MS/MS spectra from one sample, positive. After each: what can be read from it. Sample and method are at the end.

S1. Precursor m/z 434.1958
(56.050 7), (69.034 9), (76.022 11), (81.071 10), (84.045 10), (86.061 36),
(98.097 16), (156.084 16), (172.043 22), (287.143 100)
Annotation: By mass alone: 98.097 C6H12N+. Energy setting: 27.5.

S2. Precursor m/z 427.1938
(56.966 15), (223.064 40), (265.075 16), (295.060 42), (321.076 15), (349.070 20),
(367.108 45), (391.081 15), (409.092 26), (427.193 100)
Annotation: No confident match or formula. Energy setting: 27.5.

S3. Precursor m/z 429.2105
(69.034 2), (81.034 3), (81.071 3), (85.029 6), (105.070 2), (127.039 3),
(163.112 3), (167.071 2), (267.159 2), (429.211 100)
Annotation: Neutral losses: C6H10O5 to 267.159. By mass alone: 167.071 C9H11O3+, 163.112 C11H15O+, 127.039 C6H7O3+, 105.070 C8H9+. Energy setting: 27.5.

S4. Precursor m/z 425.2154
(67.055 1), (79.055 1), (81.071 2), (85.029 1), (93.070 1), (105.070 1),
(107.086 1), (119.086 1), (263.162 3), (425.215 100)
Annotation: Neutral losses: C6H10O5 to 263.162. By mass alone: 119.086 C9H11+, 107.086 C8H11+, 105.070 C8H9+, 93.070 C7H9+. Energy setting: 27.5.

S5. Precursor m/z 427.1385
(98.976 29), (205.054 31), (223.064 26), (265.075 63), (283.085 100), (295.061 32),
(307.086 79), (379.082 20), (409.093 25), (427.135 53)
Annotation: Formula candidates: C15H27N2O10S+, score 0.15. Energy setting: 27.5.

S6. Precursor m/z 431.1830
(114.895 1), (291.064 3) "C16H12NaO4+", (311.125 3) "C17H20NaO4+", (329.072 1), (408.150 1), (413.172 1) "C25H26NaO4+",
(431.183 100) "C25H28NaO5+ precursor"
Annotation: Tentative composition C25H28NaO5+. Confidence 0.80. Energy setting: 27.5.

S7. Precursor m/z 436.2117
(55.055 21) "C4H7+", (69.034 39) "C4H5O+", (83.086 26) "C6H11+", (84.045 13) "C4H6NO+", (86.061 7) "C4H8NO+", (159.084 27) "C8H15OS+",
(172.043 100) "C7H10NO2S+", (190.053 52) "C7H12NO3S+", (290.142 50) "C13H24NO4S+", (307.169 29) "C13H27N2O4S+"
Annotation: Tentative composition C18H34N3O7S+. This spectrum alone may not be enough to confirm it. Confidence 0.58. Energy setting: 27.5.

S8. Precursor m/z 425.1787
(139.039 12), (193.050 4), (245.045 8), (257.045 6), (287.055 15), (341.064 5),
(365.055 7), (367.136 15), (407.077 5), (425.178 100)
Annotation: By mass alone: 139.039 C7H7O3+. Energy setting: 27.5.

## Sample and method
Organism listed for the study: Rhynchosia volubilis
Mass spectrometer: Q Exactive
Study: Reference metabolome of Rhynchosia volubilis, several tissues, redundant spectra removed
